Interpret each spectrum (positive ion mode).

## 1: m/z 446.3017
# Abundant (40-100%)
174.1280 [C12H16N+],287.2117 [C18H27N2O+],140.1435 [C9H18N+]
# Less abundant (10-40%)
315.2068 [C19H27N2O2+]
# Low abundance (0-10%)
126.1279 [C8H16N+],273.1966 [C17H25N2O+],299.2324 [C16H31N2O3+],446.2990 [precursor],105.0699,301.1918
Assignment: Tentative composition C25H40N3O4+. Class: Carboxylic acids and derivatives. Retention 285 s.

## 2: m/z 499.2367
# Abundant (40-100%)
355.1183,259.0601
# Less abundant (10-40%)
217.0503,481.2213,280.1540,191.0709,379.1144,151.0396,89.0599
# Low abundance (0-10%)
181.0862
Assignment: Small ions: 89.0599 C4H9O2+. Retention 288 s.

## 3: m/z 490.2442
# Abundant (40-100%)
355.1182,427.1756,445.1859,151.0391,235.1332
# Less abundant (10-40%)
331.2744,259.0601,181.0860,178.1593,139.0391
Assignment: Mass differences fit C2H7N to 445.1859. Small ions: 139.0391 C7H7O3+. Retention 251 s.

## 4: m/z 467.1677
# Abundant (40-100%)
467.1678 [precursor],395.1103 [C20H20NaO7+ (loss of C4H8O)]
# Less abundant (10-40%)
383.1467 [C20H24NaO6+ (loss of C4H4O2)],311.0883 [C16H16NaO5+],299.0521 [C14H12NaO6+]
# Low abundance (0-10%)
377.0999 [C20H18NaO6+ (loss of C4H10O2)],449.1571,367.0792,281.0414,215.0316
Assignment: Ion C24H28NaO8+, likely [M+Na]+ of C24H28O8; structure open. Retention 244 s.

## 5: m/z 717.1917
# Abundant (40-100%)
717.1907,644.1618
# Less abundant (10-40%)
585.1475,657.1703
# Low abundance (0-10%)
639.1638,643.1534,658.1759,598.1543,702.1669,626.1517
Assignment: Mass differences fit C2H4O2 to 657.1703, C5H8O4 to 585.1475. Retention 266 s.

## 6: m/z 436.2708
# Abundant (40-100%)
86.0967,373.2380 [C23H33O4+ (loss of CH5NO2)],188.1648 [C10H22NO2+],150.0551 [C8H8NO2+],327.2319 [C22H31O2+],355.2273 [C23H31O3+ (loss of CH7NO3)],115.0754 [C6H11O2+],178.0863 [C10H12NO2+]
# Less abundant (10-40%)
136.0396,150.0918 [C9H12NO+]
Assignment: Tentative composition C24H38NO6+. A better scan would help confirm this. Retention 302 s.

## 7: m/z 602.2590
# Abundant (40-100%)
602.2600 [precursor]
# Less abundant (10-40%)
426.2281 [C25H32NO5+],425.2205 [C25H31NO5+•],234.0400 [C11H8NO5+],103.0391 [C4H7O3+]
# Low abundance (0-10%)
89.0599 [C4H9O2+],424.2124 [C25H30NO5+],574.2652 [C30H40NO10+ (loss of CO)],133.0864 [C6H13O3+],584.2487 [C31H38NO10+ (loss of H2O)]
Assignment: Tentative composition C31H40NO11+. Retention 291 s.

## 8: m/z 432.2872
# Abundant (40-100%)
140.1434 [C9H18N+],239.2120 [C14H27N2O+],126.1278 [C8H16N+]
# Less abundant (10-40%)
267.2065 [C15H27N2O2+],287.2113 [C18H27N2O+],174.1277 [C12H16N+]
# Low abundance (0-10%)
333.2171 [C19H29N2O3+ (loss of C5H9NO)],86.0966 [C5H12N+],84.0809 [C5H10N+],315.2063
Assignment: Ion C24H38N3O4+, likely [M+H]+ of C24H37N3O4; structure open. Retention 240 s.
Chance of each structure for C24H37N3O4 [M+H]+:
CC(C)CC1NC(C(C)C)N(C(C(=O)NC(Cc2ccccc2)C(=O)O)C(C)C)C1=O (in silico), p=11%
other, p=89%

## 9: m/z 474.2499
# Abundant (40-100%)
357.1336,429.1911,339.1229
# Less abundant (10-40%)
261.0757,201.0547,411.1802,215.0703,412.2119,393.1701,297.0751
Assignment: Tentative formulas, best first: C26H36NO7+, score 0.56. Assuming C26H36NO7+: assigned ions: 429.1911 C24H29O7+, 412.2119 C24H30NO5+, 411.1802 C24H27O6+, 393.1701 C24H25O5+, 357.1336 C20H21O6+, 261.0757 C14H13O5+, 215.0703 C13H11O3+, 201.0547 C12H9O3+. Mass differences fit C2H7N to 429.1911. Retention 273 s.

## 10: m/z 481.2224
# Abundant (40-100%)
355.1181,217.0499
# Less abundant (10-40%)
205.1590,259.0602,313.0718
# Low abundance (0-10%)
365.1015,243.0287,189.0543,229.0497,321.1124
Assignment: Tentative formulas, best first: C20H37N2O9S+, score 0.09. Retention 284 s.

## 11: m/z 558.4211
# Abundant (40-100%)
117.0911 [C6H13O2+],175.1331 [C9H19O3+]
# Less abundant (10-40%)
233.1752 [C12H25O4+],115.0755 [C6H11O2+]
# Low abundance (0-10%)
86.0965,541.3941 [C27H57O10+ (loss of NH3)],447.3483,291.2169 [C15H31O5+],99.0807 [C6H11O+],182.0814
Assignment: Tentatively PPG (9), CC(O)COC(C)COC(C)COC(C)COC(C)COC(C)COC(C)COC(C)COC(C)CO (C27H56O10, [M+NH4]+). Class: Organooxygen compounds. Retention 252 s.
Chance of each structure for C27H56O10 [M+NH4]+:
PPG (9), CC(O)COC(C)COC(C)COC(C)COC(C)COC(C)COC(C)COC(C)COC(C)CO, p=67%
other, p=33%

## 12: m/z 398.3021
# Abundant (40-100%)
140.1434 [C9H18N+],239.2119 [C14H27N2O+],126.1278 [C8H16N+]
# Less abundant (10-40%)
267.2065 [C15H27N2O2+],398.3022 [precursor],253.2273 [C15H29N2O+]
# Low abundance (0-10%)
299.2323 [C16H31N2O3+ (loss of C5H9NO)],281.2216 [C16H29N2O2+],226.1916 [C12H24N3O+],285.2174 [C15H29N2O3+]
Assignment: Tentative composition C21H40N3O4+. Retention 233 s.

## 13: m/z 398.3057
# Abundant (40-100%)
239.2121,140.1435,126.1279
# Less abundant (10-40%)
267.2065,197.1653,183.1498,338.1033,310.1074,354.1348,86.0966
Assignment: Small ions: 140.1435 C9H18N+, 126.1279 C8H16N+, 86.0966 C5H12N+. Retention 256 s.

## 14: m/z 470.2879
# Abundant (40-100%)
329.2687 [C19H37O4+],155.0106 [C3H8O5P+]
# Less abundant (10-40%)
409.2353 [C19H38O7P+ (loss of C2H7NO)],138.0221,98.9843 [H4O4P+],75.0444 [C3H7O2+],452.2772 [C21H43NO7P+ (loss of H2O)],212.0591 [C10H13O3P+•]
# Low abundance (0-10%)
470.2850 [precursor],97.1013 [C7H13+]
Assignment: Tentatively the lipid LPE 16:0;O (C21H44NO8P, [M+H]+). Retention 293 s.

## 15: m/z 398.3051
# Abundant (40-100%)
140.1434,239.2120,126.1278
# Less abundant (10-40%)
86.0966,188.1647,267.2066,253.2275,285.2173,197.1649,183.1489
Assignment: Small ions: 140.1434 C9H18N+, 126.1278 C8H16N+, 86.0966 C5H12N+. Possible markers: 86.0966 (leucine or isoleucine immonium). Retention 242 s.

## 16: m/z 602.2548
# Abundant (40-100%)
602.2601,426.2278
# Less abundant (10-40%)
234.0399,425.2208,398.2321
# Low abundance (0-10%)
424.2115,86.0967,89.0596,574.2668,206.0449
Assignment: Small ions: 89.0596 C4H9O2+, 86.0967 C5H12N+. Retention 295 s.

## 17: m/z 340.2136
# Abundant (40-100%)
323.1860 [C18H27O5+ (loss of NH3)],137.0963 [C9H13O+]
# Less abundant (10-40%)
149.0236 [C8H5O3+],165.0907 [C10H13O2+],305.1744 [C18H25O4+ (loss of H2O + NH3)],277.1801 [C17H25O3+ (loss of CH5NO2)],305.2080,109.1012 [C8H13+]
# Low abundance (0-10%)
210.0746,95.0857 [C7H11+]
Assignment: Ion C18H30NO5+, likely [M+NH4]+ of C18H26O5; structure open. Retention 278 s.

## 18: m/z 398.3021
# Abundant (40-100%)
140.1434 [C9H18N+],239.2118 [C14H27N2O+],126.1278 [C8H16N+]
# Less abundant (10-40%)
267.2065 [C15H27N2O2+]
# Low abundance (0-10%)
398.3022 [precursor],253.2273 [C15H29N2O+],285.2166 [C15H29N2O3+],299.2322 [C16H31N2O3+ (loss of C5H9NO)],281.2216,86.0965
Assignment: Tentative composition C21H40N3O4+. Retention 239 s.

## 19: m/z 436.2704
# Abundant (40-100%)
327.2321 [C22H31O2+],373.2378 [C23H33O4+ (loss of CH5NO2)],355.2274 [C23H31O3+ (loss of CH7NO3)]
# Less abundant (10-40%)
401.2328 [C24H33O5+ (loss of H2O + NH3)],337.2162 [C23H29O2+ (loss of CH9NO4)],309.2211 [C22H29O+],281.2263 [C21H29+],192.1021 [C11H14NO2+],164.1073 [C10H14NO+],436.2704 [precursor]
Assignment: [M+NH4]+ of C24H34O6; a weak lead is CC(C)C1=CC23CCC4C(C)(C(=O)O)CCCC4(C)C2CC1C(C(=O)O)C3C(=O)O or something close to it. Retention 288 s.
Chance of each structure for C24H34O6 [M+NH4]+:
CC(C)C1=CC23CCC4C(C)(C(=O)O)CCCC4(C)C2CC1C(C(=O)O)C3C(=O)O, p=36%
CC(C)C1=CC23CCC4C(C)(C(=O)O)CCCC4(C)C2CC1C(OC=O)C3C(=O)O, p=6%
CC(C)C12C=C3C(CC4C(C)(C(=O)O)CCCC4(C)C3CC1)C(C(=O)O)C2C(=O)O, p=4%
other, p=54%

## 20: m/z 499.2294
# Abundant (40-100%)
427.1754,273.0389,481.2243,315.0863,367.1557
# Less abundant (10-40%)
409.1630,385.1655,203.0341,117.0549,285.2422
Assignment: Small ions: 117.0549 C5H9O3+. Retention 300 s.

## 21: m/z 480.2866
# Abundant (40-100%)
174.1279 [C12H16N+],140.1435 [C9H18N+],287.2115 [C18H27N2O+]
# Less abundant (10-40%)
315.2068 [C19H27N2O2+],367.2014 [C22H27N2O3+],294.2418 [C18H32NO2+]
# Low abundance (0-10%)
197.1287,439.2115,86.0965,120.0805
Assignment: Ion C28H38N3O4+, likely [M+H]+ of C28H37N3O4; structure open. Retention 274 s.

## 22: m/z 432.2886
# Abundant (40-100%)
126.1279 [C8H16N+],174.1279 [C12H16N+],273.1960 [C17H25N2O+],140.1435 [C9H18N+],239.2122 [C14H27N2O+]
# Less abundant (10-40%)
301.1900 [C18H25N2O2+],267.2066 [C15H27N2O2+],333.2181 [C19H29N2O3+ (loss of C5H9NO)],137.0457
# Low abundance (0-10%)
432.2896 [precursor]
Assignment: Tentative composition C24H38N3O4+. Retention 249 s.

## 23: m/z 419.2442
# Abundant (40-100%)
327.2319 [C22H31O2+ (loss of C2H4O4)],373.2378 [C23H33O4+ (loss of CH2O2)],178.1595,355.2272 [C23H31O3+ (loss of CH2O2 + H2O)]
# Less abundant (10-40%)
337.2162 [C23H29O2+ (loss of CH6O4)],309.2209 [C22H29O+],149.0236 [C8H5O3+],281.2266 [C21H29+],419.2417 [precursor],401.2336 [C24H33O5+ (loss of H2O)]
Assignment: [M+H]+ of C24H34O6; a weak lead is CC(C)C1=CC23CCC4C(C)(C(=O)O)CCCC4(C)C2CC1C(C(=O)O)C3C(=O)O or something close to it. Retention 289 s.
Chance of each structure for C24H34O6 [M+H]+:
CC(C)C1=CC23CCC4C(C)(C(=O)O)CCCC4(C)C2CC1C(C(=O)O)C3C(=O)O, p=27%
CC(C)C1=CC23CCC4C(C)(C(=O)O)CCCC4(C)C2CC1C(OC=O)C3C(=O)O, p=3%
other, p=70%

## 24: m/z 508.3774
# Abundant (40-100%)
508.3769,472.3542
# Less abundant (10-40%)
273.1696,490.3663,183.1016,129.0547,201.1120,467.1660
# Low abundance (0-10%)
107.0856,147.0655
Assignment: Tentative formulas, best first: C26H55NO6P+, score 0.85; C28H50N3O5+, score 0.13. Top candidate: [M+H]+ of C26H54NO6P. Assuming C26H55NO6P+: fragments: 490.3663 C26H53NO5P+, 472.3542 C26H51NO4P+, 183.1016 C10H15O3+, 129.0547 C6H9O3+, 107.0856 C8H11+. Mass differences fit H2O to 490.3663. Retention 253 s.

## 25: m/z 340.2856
# Abundant (40-100%)
269.2262 [C20H29+ (loss of H9NO3)],287.2365 [C20H31O+ (loss of 2 H2O + NH3)],203.1797,147.1170 [C11H15+],213.1640,201.1639,109.1014 [C8H13+],95.0857 [C7H11+],107.0857 [C8H11+],261.2208 [C18H29O+ (loss of C2H9NO2)]
Assignment: Ion C20H38NO3+, likely [M+NH4]+ of C20H34O3; structure open. Retention 250 s.

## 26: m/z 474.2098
# Abundant (40-100%)
412.2124 [C24H30NO5+ (loss of CH2O3)],252.0140 [C10H6NO7+],394.2014 [C24H28NO4+ (loss of CH4O4)]
# Less abundant (10-40%)
191.1795 [C14H23+],81.0702 [C6H9+],95.0857 [C7H11+],137.1326 [C10H17+],456.2014 [C25H30NO7+ (loss of H2O)],109.1013 [C8H13+],123.1170 [C9H15+]
Assignment: Ion C25H32NO8+, likely [M+H]+ of C25H31NO8; structure open. Class: Naphthopyrans. Retention 277 s.

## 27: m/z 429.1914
# Abundant (40-100%)
357.1339 [C20H21O6+ (loss of C4H8O)],261.0760 [C14H13O5+]
# Less abundant (10-40%)
215.0701 [C13H11O3+],95.0857 [C7H11+],339.1232 [C20H19O5+ (loss of C4H10O2)],137.1327 [C10H17+],429.1901 [precursor],81.0702 [C6H9+],123.1168 [C9H15+],109.1014 [C8H13+]
Assignment: Tentative composition C24H29O7+. Retention 276 s.

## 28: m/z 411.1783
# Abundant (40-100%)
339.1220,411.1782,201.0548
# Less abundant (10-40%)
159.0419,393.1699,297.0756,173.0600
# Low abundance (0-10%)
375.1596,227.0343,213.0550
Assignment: Composition C22H28NaO6+; not identified further. This ion alone may not settle the call. Retention 288 s.

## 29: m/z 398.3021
# Abundant (40-100%)
239.2120 [C14H27N2O+],140.1435 [C9H18N+],126.1279 [C8H16N+]
# Less abundant (10-40%)
267.2067 [C15H27N2O2+],338.1024,183.1495 [C10H19N2O+],197.1651 [C11H21N2O+],310.1068,354.1336,285.2167 [C15H29N2O3+]
Assignment: Tentative composition C21H40N3O4+. Retention 256 s.

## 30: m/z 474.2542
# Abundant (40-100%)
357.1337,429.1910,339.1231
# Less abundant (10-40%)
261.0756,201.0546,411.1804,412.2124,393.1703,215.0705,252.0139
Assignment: Unknown. Retention 273 s.

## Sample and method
Species: Amycolatopsis
Instrument: Q-Exactive
Study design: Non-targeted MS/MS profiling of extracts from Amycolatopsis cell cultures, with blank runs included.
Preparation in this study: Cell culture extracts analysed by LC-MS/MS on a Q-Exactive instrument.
Sample metadata: material: cell culture extract; method: Q-Exactive LC-MS/MS
Dataset: Amycolatopsis Extracts
Tags: Amycolatopsis, LC-MS/MS, extracts
Accession: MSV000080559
